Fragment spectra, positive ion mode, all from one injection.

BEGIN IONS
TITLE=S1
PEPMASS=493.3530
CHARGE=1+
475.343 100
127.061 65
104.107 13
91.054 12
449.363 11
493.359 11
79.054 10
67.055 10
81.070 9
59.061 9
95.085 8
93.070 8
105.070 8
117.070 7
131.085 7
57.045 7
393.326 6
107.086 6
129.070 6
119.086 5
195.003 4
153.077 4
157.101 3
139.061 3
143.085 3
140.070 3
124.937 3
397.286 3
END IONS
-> Neutral losses: H2O to 475.343, CO2 to 449.363. Low-mass fragments fit 131.085 C10H11+, 129.070 C10H9+, 119.086 C9H11+, 117.070 C9H9+, 107.086 C8H11+, 105.070 C8H9+, 104.107 C5H14NO+, 95.085 C7H11+, 93.070 C7H9+, 91.054 C7H7+, 81.070 C6H9+, 79.054 C6H7+, 67.055 C5H7+, 59.061 C2H7N2+, 57.045 C2H5N2+. Candidate ion formulas, none certain: C30H45N4O2+ (97% of fragment height). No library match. RT = 5.9 min

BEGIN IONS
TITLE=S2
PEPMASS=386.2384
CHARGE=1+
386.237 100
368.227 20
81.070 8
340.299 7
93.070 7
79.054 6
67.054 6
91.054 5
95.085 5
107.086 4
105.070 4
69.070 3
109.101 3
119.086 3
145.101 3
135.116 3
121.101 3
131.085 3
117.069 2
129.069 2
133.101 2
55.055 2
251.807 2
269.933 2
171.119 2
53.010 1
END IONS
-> Ion formula probably C16H36NO9+. The call may need more than this one scan. RT = 5.9 min.
Annotated peaks: m/z 55.055 C4H7+; m/z 67.054 C5H7+; m/z 69.070 C5H9+; m/z 79.054 C6H7+; m/z 81.070 C6H9+; m/z 91.054 C7H7+; m/z 93.070 C7H9+; m/z 95.085 C7H11+; m/z 105.070 C8H9+; m/z 107.086 C8H11+; m/z 109.101 C8H13+; m/z 117.069 C9H9+; m/z 119.086 C9H11+; m/z 129.069 C10H9+; m/z 131.085 C10H11+; m/z 133.101 C10H13+; m/z 135.116 C10H15+; m/z 145.101 C11H13+; m/z 368.227 C16H34NO8+ loss of H2O; m/z 386.237 precursor

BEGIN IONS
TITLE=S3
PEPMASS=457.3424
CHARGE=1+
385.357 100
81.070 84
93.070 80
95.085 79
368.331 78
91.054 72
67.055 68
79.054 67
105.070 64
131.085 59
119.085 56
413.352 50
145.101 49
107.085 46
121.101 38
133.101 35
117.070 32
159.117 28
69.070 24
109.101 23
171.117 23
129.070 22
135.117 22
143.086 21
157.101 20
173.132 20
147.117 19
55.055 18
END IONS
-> Ion formula probably C28H45N2O3+. RT = 5.9 min.
Annotated peaks: m/z 55.055 C4H7+; m/z 67.055 C5H7+; m/z 69.070 C5H9+; m/z 79.054 C6H7+; m/z 81.070 C6H9+; m/z 91.054 C7H7+; m/z 93.070 C7H9+; m/z 95.085 C7H11+; m/z 105.070 C8H9+; m/z 107.085 C8H11+; m/z 109.101 C8H13+; m/z 117.070 C9H9+; m/z 119.085 C9H11+; m/z 129.070 C10H9+; m/z 131.085 C10H11+; m/z 133.101 C10H13+; m/z 135.117 C10H15+; m/z 143.086 C11H11+; m/z 145.101 C11H13+; m/z 147.117 C11H15+; m/z 157.101 C12H13+; m/z 159.117 C12H15+; m/z 171.117 C13H15+; m/z 173.132 C13H17+; m/z 368.331 C26H42N+ loss of C2H3NO3; m/z 385.357 C26H45N2+ loss of C2O3; m/z 413.352 C27H45N2O+ loss of CO2

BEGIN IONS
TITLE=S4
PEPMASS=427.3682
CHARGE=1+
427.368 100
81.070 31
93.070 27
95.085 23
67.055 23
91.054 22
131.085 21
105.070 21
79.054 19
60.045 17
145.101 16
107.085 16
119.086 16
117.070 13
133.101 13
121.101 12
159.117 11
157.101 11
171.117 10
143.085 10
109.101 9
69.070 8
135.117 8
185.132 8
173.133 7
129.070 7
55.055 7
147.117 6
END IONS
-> Candidate ion formulas, none certain: C28H47N2O+ (100% of fragment height). Top candidate: [M+H]+ of C28H46N2O. If C28H47N2O+: fragments: 185.132 C14H17+, 173.133 C13H17+, 171.117 C13H15+, 159.117 C12H15+, 157.101 C12H13+, 147.117 C11H15+, 145.101 C11H13+, 143.085 C11H11+, 135.117 C10H15+, 133.101 C10H13+, 131.085 C10H11+, 129.070 C10H9+, 119.086 C9H11+, 117.070 C9H9+, 109.101 C8H13+, 107.085 C8H11+, 105.070 C8H9+, 95.085 C7H11+, 93.070 C7H9+, 91.054 C7H7+, 81.070 C6H9+, 79.054 C6H7+, 69.070 C5H9+, 67.055 C5H7+, 60.045 C2H6NO+, 55.055 C4H7+. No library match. RT = 5.9 min

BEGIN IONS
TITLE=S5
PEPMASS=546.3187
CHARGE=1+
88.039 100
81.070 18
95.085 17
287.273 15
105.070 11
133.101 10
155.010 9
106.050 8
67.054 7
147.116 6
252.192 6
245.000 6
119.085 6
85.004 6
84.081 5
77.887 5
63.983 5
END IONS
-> Low-mass fragments fit 147.116 C11H15+, 133.101 C10H13+, 119.085 C9H11+, 106.050 C3H8NO3+, 105.070 C8H9+, 95.085 C7H11+, 88.039 C3H6NO2+, 84.081 C5H10N+, 81.070 C6H9+, 67.054 C5H7+. No formula scored well. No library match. RT = 6.0 min

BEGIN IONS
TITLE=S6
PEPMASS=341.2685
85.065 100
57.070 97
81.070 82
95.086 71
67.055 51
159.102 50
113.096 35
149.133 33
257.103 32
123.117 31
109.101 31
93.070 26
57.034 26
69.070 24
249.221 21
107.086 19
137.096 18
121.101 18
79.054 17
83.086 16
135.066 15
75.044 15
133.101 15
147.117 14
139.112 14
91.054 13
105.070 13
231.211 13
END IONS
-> Tentatively the lipid MG 17:2 (C20H36O4, [M+H]+). RT = 6.0 min.
Annotated peaks: m/z 57.034 C3H5O+; m/z 57.070 C4H9+; m/z 67.055 C5H7+; m/z 69.070 C5H9+; m/z 75.044 C3H7O2+; m/z 79.054 C6H7+; m/z 81.070 C6H9+; m/z 83.086 C6H11+; m/z 85.065 C5H9O+; m/z 91.054 C7H7+; m/z 93.070 C7H9+; m/z 95.086 C7H11+; m/z 105.070 C8H9+; m/z 107.086 C8H11+; m/z 109.101 C8H13+; m/z 113.096 C7H13O+; m/z 123.117 C9H15+; m/z 133.101 C10H13+; m/z 137.096 C9H13O+; m/z 139.112 C9H15O+; m/z 147.117 C11H15+ loss of C9H22O4; m/z 149.133 C11H17+ loss of C9H20O4; m/z 159.102 C8H15O3+ loss of C12H22O; m/z 231.211 C17H27+ loss of C3H10O4; m/z 249.221 C17H29O+ loss of C3H8O3

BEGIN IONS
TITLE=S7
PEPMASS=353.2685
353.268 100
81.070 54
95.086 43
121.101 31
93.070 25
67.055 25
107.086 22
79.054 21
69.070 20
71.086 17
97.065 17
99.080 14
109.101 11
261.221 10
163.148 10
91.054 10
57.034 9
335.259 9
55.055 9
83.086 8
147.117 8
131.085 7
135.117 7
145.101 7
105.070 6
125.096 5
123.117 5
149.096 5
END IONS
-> Tentatively the lipid MG 18:3 (C21H36O4, [M+H]+). RT = 6.0 min.
Annotated peaks: m/z 55.055 C4H7+; m/z 57.034 C3H5O+; m/z 67.055 C5H7+; m/z 69.070 C5H9+; m/z 71.086 C5H11+; m/z 79.054 C6H7+; m/z 81.070 C6H9+; m/z 83.086 C6H11+; m/z 91.054 C7H7+; m/z 93.070 C7H9+; m/z 95.086 C7H11+; m/z 97.065 C6H9O+; m/z 99.080 C6H11O+; m/z 105.070 C8H9+; m/z 107.086 C8H11+; m/z 109.101 C8H13+; m/z 123.117 C9H15+; m/z 125.096 C8H13O+; m/z 131.085 C10H11+; m/z 135.117 C10H15+; m/z 145.101 C11H13+; m/z 147.117 C11H15+; m/z 149.096 C10H13O+; m/z 163.148 C12H19+ loss of C9H18O4; m/z 261.221 C18H29O+ loss of C3H8O3; m/z 335.259 C21H35O3+ loss of H2O; m/z 353.268 precursor

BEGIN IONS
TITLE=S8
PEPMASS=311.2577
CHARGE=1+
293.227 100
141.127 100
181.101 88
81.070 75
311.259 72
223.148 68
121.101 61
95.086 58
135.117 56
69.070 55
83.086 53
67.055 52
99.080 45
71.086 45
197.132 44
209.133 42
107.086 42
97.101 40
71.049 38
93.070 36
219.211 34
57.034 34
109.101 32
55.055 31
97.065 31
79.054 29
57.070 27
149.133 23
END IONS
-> Composition C19H35O3+; not identified further. RT = 6.1 min.
Annotated peaks: m/z 55.055 C4H7+; m/z 57.034 C3H5O+; m/z 57.070 C4H9+; m/z 67.055 C5H7+; m/z 69.070 C5H9+; m/z 71.049 C4H7O+; m/z 71.086 C5H11+; m/z 79.054 C6H7+; m/z 81.070 C6H9+; m/z 83.086 C6H11+; m/z 93.070 C7H9+; m/z 95.086 C7H11+; m/z 97.065 C6H9O+; m/z 97.101 C7H13+; m/z 99.080 C6H11O+; m/z 107.086 C8H11+; m/z 109.101 C8H13+; m/z 135.117 C10H15+ loss of C9H20O3; m/z 141.127 C9H17O+ loss of C10H18O2; m/z 149.133 C11H17+ loss of C8H18O3; m/z 219.211 C16H27+ loss of C3H8O3; m/z 311.259 precursor

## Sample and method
Source given for the study: environmental samples
Acquired on: Q Exactive
Run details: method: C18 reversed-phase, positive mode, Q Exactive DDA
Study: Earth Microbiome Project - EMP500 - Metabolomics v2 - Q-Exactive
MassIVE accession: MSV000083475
